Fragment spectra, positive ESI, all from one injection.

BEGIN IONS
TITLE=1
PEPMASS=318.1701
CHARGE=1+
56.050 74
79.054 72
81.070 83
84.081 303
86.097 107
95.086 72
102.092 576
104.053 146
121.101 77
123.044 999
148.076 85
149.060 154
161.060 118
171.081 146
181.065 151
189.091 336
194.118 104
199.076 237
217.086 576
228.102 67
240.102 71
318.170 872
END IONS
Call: Best ion formula, uncertain: C18H24NO4+. Eluted at 189 s.
Fragment ions: 56.050 = C3H6N+ | 79.054 = C6H7+ | 81.070 = C6H9+ | 84.081 = C5H10N+ | 86.097 = C5H12N+ | 95.086 = C7H11+ | 102.092 = C5H12NO+ | 121.101 = C9H13+ | 123.044 = C7H7O2+ | 148.076 = C9H10NO+ | 149.060 = C9H9O2+ | 161.060 = C10H9O2+ | 171.081 = C12H11O+ | 189.091 = C12H13O2+ | 194.118 = C11H16NO2+ | 199.076 = C13H11O2+ | 217.086 = C13H13O3+ | 228.102 = C14H14NO2+ loss of C4H10O2 | 240.102 = C15H14NO2+ loss of C3H10O2 | 318.170 = C18H24NO4+ precursor

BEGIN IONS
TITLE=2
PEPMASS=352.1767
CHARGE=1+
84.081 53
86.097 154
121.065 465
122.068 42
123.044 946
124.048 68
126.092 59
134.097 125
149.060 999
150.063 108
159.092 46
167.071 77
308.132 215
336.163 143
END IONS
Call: Tentative formulas, best first: C18H26NO6+ (66% of fragment height). Assuming C18H26NO6+: fragment formulas: 167.071 C9H11O3+, 149.060 C9H9O2+, 134.097 C9H12N+, 126.092 C7H12NO+, 123.044 C7H7O2+, 121.065 C8H9O+, 86.097 C5H12N+, 84.081 C5H10N+. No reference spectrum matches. Eluted at 179 s.

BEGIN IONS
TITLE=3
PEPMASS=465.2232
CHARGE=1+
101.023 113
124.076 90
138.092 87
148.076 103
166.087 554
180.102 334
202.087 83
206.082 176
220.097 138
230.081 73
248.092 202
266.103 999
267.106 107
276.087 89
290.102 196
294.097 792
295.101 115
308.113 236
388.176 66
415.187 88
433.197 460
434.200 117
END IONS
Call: Neutral losses: CH4O to 433.197. Low-mass fragments fit 138.092 C8H12NO+, 124.076 C7H10NO+, 101.023 C4H5O3+. Tentative formulas, best first: C23H33N2O8+ (89% of fragment height). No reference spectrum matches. Eluted at 211 s.

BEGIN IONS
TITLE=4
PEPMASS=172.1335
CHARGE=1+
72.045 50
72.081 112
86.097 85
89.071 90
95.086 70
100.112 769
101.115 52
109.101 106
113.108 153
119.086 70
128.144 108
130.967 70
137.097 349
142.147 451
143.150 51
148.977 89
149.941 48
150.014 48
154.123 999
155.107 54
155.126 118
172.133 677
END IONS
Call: [M+H]+ of C9H17NO2; probably gabapentin, NCC1(CC(=O)O)CCCCC1 or a near isomer. Eluted at 176 s.
Fragment ions: 72.045 = C3H6NO+ | 72.081 = C4H10N+ | 86.097 = C5H12N+ loss of C4H6O2 | 95.086 = C7H11+ loss of C2H7NO2 | 100.112 = C6H14N+ loss of C3H4O2 | 109.101 = C8H13+ loss of CH5NO2 | 119.086 = C9H11+ loss of 2 H2O + NH3 | 128.144 = C8H18N+ loss of CO2 | 137.097 = C9H13O+ loss of H2O + NH3 | 154.123 = C9H16NO+ loss of H2O | 155.107 = C9H15O2+ loss of NH3 | 172.133 = C9H18NO2+ precursor
Ranked candidates for C9H17NO2 [M+H]+: 0.46 gabapentin, NCC1(CC(=O)O)CCCCC1 | 0.54 not listed

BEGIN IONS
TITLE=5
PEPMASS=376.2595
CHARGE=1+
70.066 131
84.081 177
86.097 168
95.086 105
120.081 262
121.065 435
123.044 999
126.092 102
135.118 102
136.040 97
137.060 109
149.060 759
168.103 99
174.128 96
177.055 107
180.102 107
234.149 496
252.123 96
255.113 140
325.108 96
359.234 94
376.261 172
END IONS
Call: Ion C21H34N3O3+, likely [M+H]+ of C21H33N3O3; structure open. A better scan would help confirm this. Eluted at 190 s.
Fragment ions: 70.066 = C4H8N+ | 84.081 = C5H10N+ | 86.097 = C5H12N+ | 95.086 = C7H11+ | 120.081 = C8H10N+ | 121.065 = C8H9O+ | 123.044 = C7H7O2+ | 126.092 = C7H12NO+ | 135.118 = C10H15+ | 136.040 = C7H6NO2+ | 137.060 = C8H9O2+ | 149.060 = C9H9O2+ | 168.103 = C9H14NO2+ | 174.128 = C12H16N+ | 177.055 = C10H9O3+ | 180.102 = C10H14NO2+ | 234.149 = C14H20NO2+ | 359.234 = C21H31N2O3+ loss of NH3 | 376.261 = C21H34N3O3+ precursor

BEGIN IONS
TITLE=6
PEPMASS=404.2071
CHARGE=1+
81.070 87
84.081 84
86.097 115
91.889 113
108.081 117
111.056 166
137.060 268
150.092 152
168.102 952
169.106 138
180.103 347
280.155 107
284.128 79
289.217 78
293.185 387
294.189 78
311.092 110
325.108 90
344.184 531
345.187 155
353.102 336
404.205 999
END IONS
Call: Low-mass fragments fit 150.092 C9H12NO+, 137.060 C8H9O2+, 111.056 C5H7N2O+, 108.081 C7H10N+, 86.097 C5H12N+, 84.081 C5H10N+, 81.070 C6H9+. No confident formula. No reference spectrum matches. Eluted at 198 s.

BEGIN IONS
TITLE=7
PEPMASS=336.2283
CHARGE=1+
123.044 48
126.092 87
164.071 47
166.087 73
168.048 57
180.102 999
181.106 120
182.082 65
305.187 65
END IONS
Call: Low-mass fragments fit 126.092 C7H12NO+. Tentative formulas, best first: C18H30N3O3+ (81% of fragment height). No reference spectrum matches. Eluted at 179 s.

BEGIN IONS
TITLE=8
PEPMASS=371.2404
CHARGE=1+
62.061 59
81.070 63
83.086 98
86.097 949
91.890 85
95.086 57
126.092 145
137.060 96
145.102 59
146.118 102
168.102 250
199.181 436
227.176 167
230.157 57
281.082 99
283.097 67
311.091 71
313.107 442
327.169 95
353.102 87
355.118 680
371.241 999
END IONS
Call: Low-mass fragments fit 146.118 C7H16NO2+, 145.102 C11H13+, 137.060 C8H9O2+, 126.092 C7H12NO+, 95.086 C7H11+, 86.097 C5H12N+, 83.086 C6H11+, 81.070 C6H9+, 62.061 C2H8NO+. Possible markers: 86.097 (leucine or isoleucine immonium). No confident formula. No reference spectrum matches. Eluted at 196 s.

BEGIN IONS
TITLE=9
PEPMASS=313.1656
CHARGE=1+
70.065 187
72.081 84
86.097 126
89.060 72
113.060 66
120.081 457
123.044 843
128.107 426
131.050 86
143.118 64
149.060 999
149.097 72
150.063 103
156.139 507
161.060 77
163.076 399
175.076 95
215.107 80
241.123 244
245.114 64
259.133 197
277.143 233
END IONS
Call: Neutral losses: 3 H2O to 259.133. Low-mass fragments fit 156.139 C9H18NO+, 149.097 C10H13O+, 143.118 C7H15N2O+, 128.107 C7H14NO+, 123.044 C7H7O2+, 120.081 C8H10N+, 113.060 C6H9O2+, 89.060 C4H9O2+, 86.097 C5H12N+, 72.081 C4H10N+, 70.065 C4H8N+. Possible markers: 120.081 (phenylalanine immonium), 70.065 (proline immonium). No confident formula. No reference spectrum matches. Eluted at 167 s.

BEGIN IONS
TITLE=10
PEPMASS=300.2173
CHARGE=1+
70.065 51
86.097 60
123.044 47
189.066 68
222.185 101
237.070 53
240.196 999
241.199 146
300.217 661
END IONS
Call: Ion C16H30NO4+, likely [M+H]+ of C16H29NO4; structure open. Eluted at 170 s.
Fragment ions: 70.065 = C4H8N+ | 86.097 = C5H12N+ | 123.044 = C7H7O2+ | 222.185 = C14H24NO+ loss of C2H6O3 | 240.196 = C14H26NO2+ loss of C2H4O2 | 300.217 = C16H30NO4+ precursor
Ranked candidates for C16H29NO4 [M+H]+: 0.14 CC(=O)OC1CCC(CCCCCCCC(=O)O)NC1C (in silico) | 0.10 CCCCCC=CCCCNC(C(=O)O)C(C)OC(C)=O | 0.03 10-methoxy-10-oxo-9-piperidin-1-yldecanoic acid, COC(=O)C(CCCCCCCC(=O)O)N1CCCCC1 | 0.73 not listed

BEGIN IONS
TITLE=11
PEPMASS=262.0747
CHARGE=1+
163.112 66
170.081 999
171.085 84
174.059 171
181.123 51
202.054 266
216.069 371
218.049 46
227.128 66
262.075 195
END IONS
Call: Best ion formula, uncertain: C10H16NO5S+. Eluted at 181 s.
Fragment ions: 170.081 = C8H12NO3+ loss of C2H4O2S | 174.059 = C7H12NO2S+ loss of C3H4O3 | 202.054 = C8H12NO3S+ loss of C2H4O2 | 216.069 = C9H14NO3S+ loss of CH2O2 | 218.049 = C8H12NO4S+ loss of C2H4O | 262.075 = C10H16NO5S+ precursor

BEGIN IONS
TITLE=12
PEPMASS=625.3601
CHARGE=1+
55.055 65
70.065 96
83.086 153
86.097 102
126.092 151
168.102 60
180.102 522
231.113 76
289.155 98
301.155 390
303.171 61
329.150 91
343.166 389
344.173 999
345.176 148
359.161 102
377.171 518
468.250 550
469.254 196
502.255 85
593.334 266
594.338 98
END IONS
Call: Best ion formula, uncertain: C34H49N4O7+. Eluted at 201 s.
Fragment ions: 55.055 = C4H7+ | 70.065 = C4H8N+ | 83.086 = C6H11+ | 86.097 = C5H12N+ | 126.092 = C7H12NO+ | 168.102 = C9H14NO2+ | 180.102 = C10H14NO2+ | 231.113 = C13H15N2O2+ | 289.155 = C16H21N2O3+ | 301.155 = C17H21N2O3+ | 303.171 = C17H23N2O3+ | 329.150 = C18H21N2O4+ | 343.166 = C19H23N2O4+ | 344.173 = C19H24N2O4+• | 359.161 = C19H23N2O5+ | 377.171 = C19H25N2O6+ | 468.250 = C26H34N3O5+ | 502.255 = C26H36N3O7+ | 593.334 = C33H45N4O6+ loss of CH4O

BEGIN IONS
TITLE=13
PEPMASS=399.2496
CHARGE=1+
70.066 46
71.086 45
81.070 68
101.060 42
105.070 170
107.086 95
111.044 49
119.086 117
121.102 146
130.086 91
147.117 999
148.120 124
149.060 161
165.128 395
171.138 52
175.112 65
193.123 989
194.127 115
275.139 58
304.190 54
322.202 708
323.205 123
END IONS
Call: Best ion formula, uncertain: C20H35N2O6+. This ion alone may not settle the call. Eluted at 198 s.
Fragment ions: 70.066 = C4H8N+ | 71.086 = C5H11+ | 81.070 = C6H9+ | 101.060 = C5H9O2+ | 105.070 = C8H9+ | 107.086 = C8H11+ | 111.044 = C6H7O2+ | 119.086 = C9H11+ | 121.102 = C9H13+ | 130.086 = C6H12NO2+ | 147.117 = C11H15+ | 149.060 = C9H9O2+ | 165.128 = C11H17O+ | 171.138 = C10H19O2+ | 175.112 = C12H15O+ | 193.123 = C12H17O2+ | 304.190 = C18H26NO3+ loss of C2H9NO3 | 322.202 = C18H28NO4+ loss of C2H7NO2

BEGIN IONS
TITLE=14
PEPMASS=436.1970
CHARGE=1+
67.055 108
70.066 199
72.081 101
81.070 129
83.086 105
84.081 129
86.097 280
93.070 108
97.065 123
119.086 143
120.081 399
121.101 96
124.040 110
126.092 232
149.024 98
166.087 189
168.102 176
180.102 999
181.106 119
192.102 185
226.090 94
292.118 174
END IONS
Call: Ion C22H30NO8+, likely [M+H]+ of C22H29NO8; structure open. Eluted at 197 s.
Fragment ions: 67.055 = C5H7+ | 70.066 = C4H8N+ | 72.081 = C4H10N+ | 81.070 = C6H9+ | 83.086 = C6H11+ | 84.081 = C5H10N+ | 86.097 = C5H12N+ | 93.070 = C7H9+ | 97.065 = C6H9O+ | 119.086 = C9H11+ | 120.081 = C8H10N+ | 121.101 = C9H13+ | 124.040 = C6H6NO2+ | 126.092 = C7H12NO+ | 149.024 = C8H5O3+ | 166.087 = C9H12NO2+ | 168.102 = C9H14NO2+ | 180.102 = C10H14NO2+ | 192.102 = C11H14NO2+ | 292.118 = C15H18NO5+

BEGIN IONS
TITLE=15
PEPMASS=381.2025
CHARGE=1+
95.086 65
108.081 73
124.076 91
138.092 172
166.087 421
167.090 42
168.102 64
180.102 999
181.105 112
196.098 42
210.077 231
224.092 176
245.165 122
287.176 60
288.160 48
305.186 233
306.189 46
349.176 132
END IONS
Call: Neutral losses: CH4O to 349.176. Tentative formulas, best first: C19H29N2O6+ (87% of fragment height). Top candidate: [M+H]+ of C19H28N2O6. Assuming C19H29N2O6+: fragments: 349.176 C18H25N2O5+, 305.186 C17H25N2O3+, 288.160 C17H22NO3+, 287.176 C17H23N2O2+, 245.165 C15H21N2O+, 224.092 C11H14NO4+, 210.077 C10H12NO4+, 196.098 C10H14NO3+, 180.102 C10H14NO2+, 168.102 C9H14NO2+, 166.087 C9H12NO2+, 138.092 C8H12NO+, 124.076 C7H10NO+, 108.081 C7H10N+, 95.086 C7H11+. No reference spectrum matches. Eluted at 206 s.

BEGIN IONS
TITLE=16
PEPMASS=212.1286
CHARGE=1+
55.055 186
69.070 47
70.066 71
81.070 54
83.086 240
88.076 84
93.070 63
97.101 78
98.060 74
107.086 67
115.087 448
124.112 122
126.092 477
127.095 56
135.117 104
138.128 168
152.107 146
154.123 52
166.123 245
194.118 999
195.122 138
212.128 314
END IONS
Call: Ion C11H18NO3+, likely [M+H]+ of C11H17NO3; structure open. Eluted at 172 s.
Fragment ions: 55.055 = C4H7+ | 69.070 = C5H9+ | 70.066 = C4H8N+ | 81.070 = C6H9+ | 83.086 = C6H11+ | 88.076 = C4H10NO+ | 93.070 = C7H9+ | 97.101 = C7H13+ | 98.060 = C5H8NO+ | 107.086 = C8H11+ | 124.112 = C8H14N+ loss of C3H4O3 | 126.092 = C7H12NO+ loss of C4H6O2 | 135.117 = C10H15+ loss of CH3NO3 | 138.128 = C9H16N+ loss of C2H2O3 | 152.107 = C9H14NO+ loss of C2H4O2 | 154.123 = C9H16NO+ loss of C2H2O2 | 166.123 = C10H16NO+ loss of CH2O2 | 194.118 = C11H16NO2+ loss of H2O | 212.128 = C11H18NO3+ precursor

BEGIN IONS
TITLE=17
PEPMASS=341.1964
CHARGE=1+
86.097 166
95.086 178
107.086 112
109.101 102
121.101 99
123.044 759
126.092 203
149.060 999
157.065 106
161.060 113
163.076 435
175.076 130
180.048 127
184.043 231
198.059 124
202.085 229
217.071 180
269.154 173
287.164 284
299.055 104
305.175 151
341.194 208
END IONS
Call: Neutral losses: 2 H2O to 305.175, 3 H2O to 287.164. Low-mass fragments fit 126.092 C7H12NO+, 123.044 C7H7O2+, 121.101 C9H13+, 109.101 C8H13+, 107.086 C8H11+, 95.086 C7H11+, 86.097 C5H12N+. Possible markers: 86.097 (leucine or isoleucine immonium). No confident formula. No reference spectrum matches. Eluted at 195 s.

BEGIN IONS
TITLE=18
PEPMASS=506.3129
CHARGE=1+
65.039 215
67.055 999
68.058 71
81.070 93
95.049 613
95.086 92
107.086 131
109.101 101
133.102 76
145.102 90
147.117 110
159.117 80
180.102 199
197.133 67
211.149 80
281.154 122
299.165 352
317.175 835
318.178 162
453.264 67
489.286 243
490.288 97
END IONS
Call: Best ion formula, uncertain: C28H44NO7+. Eluted at 215 s.
Fragment ions: 65.039 = C5H5+ | 67.055 = C5H7+ | 81.070 = C6H9+ | 95.049 = C6H7O+ | 95.086 = C7H11+ | 107.086 = C8H11+ | 109.101 = C8H13+ | 133.102 = C10H13+ | 145.102 = C11H13+ | 147.117 = C11H15+ | 159.117 = C12H15+ | 180.102 = C10H14NO2+ | 197.133 = C15H17+ | 211.149 = C16H19+ | 299.165 = C19H23O3+ | 317.175 = C19H25O4+ | 453.264 = C28H37O5+ loss of 2 H2O + NH3 | 489.286 = C28H41O7+ loss of NH3

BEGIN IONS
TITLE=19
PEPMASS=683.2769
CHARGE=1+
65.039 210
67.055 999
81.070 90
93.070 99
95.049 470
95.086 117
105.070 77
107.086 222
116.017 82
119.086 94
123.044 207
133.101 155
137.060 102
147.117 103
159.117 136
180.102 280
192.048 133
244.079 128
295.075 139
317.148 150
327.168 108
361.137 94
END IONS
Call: Low-mass fragments fit 159.117 C12H15+, 147.117 C11H15+, 137.060 C8H9O2+, 133.101 C10H13+, 123.044 C7H7O2+, 119.086 C9H11+, 107.086 C8H11+, 105.070 C8H9+, 95.086 C7H11+, 95.049 C6H7O+, 93.070 C7H9+, 81.070 C6H9+, 67.055 C5H7+, 65.039 C5H5+. No confident formula. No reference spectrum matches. Eluted at 212 s.

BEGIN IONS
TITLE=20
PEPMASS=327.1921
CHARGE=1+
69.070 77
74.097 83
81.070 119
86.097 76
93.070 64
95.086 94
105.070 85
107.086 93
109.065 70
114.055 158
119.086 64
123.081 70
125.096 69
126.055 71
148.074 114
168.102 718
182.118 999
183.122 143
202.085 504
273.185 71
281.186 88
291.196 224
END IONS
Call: Best ion formula, uncertain: C16H27N2O5+. Eluted at 199 s.
Fragment ions: 69.070 = C5H9+ | 74.097 = C4H12N+ | 81.070 = C6H9+ | 86.097 = C5H12N+ | 93.070 = C7H9+ | 95.086 = C7H11+ | 105.070 = C8H9+ | 107.086 = C8H11+ | 109.065 = C7H9O+ | 114.055 = C5H8NO2+ | 119.086 = C9H11+ | 123.081 = C8H11O+ | 125.096 = C8H13O+ | 126.055 = C6H8NO2+ | 168.102 = C9H14NO2+ | 182.118 = C10H16NO2+ | 281.186 = C15H25N2O3+ loss of CH2O2

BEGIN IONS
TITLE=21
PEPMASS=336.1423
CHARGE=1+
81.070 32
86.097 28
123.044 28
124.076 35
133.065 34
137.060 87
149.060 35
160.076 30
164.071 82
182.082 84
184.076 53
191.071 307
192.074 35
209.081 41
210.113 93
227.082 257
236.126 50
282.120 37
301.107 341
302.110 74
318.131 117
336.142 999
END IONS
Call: The ion is C15H23NNaO6+. This ion alone may not settle the call. Eluted at 186 s.
Fragment ions: 81.070 = C6H9+ | 86.097 = C5H12N+ | 123.044 = C7H7O2+ | 124.076 = C7H10NO+ | 133.065 = C9H9O+ | 137.060 = C8H9O2+ | 149.060 = C9H9O2+ | 160.076 = C10H10NO+ | 164.071 = C9H10NO2+ | 182.082 = C9H12NO3+ | 184.076 = C12H10NO+ | 191.071 = C11H11O3+ | 209.081 = C11H13O4+ | 210.113 = C11H16NO3+ | 236.126 = C11H19NNaO3+ | 318.131 = C15H21NNaO5+ loss of H2O | 336.142 = C15H23NNaO6+ precursor

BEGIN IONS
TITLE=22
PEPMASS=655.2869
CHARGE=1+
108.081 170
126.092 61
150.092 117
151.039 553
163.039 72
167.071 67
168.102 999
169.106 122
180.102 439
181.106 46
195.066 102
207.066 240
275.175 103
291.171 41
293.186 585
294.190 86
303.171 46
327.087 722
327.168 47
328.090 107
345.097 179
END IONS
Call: Low-mass fragments fit 150.092 C9H12NO+, 126.092 C7H12NO+, 108.081 C7H10N+. Tentative formulas, best first: C34H43N2O11+ (90% of fragment height). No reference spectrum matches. Eluted at 214 s.

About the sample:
Sample origin: Homo sapiens
Acquired on: Q Exactive
Study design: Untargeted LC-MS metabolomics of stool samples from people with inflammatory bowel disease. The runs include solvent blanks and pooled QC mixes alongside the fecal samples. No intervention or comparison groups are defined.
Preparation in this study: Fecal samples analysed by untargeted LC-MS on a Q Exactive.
Clinical group: inflammatory bowel disease
Material: feces
Data set: IBD Stool Samples Metabolomics
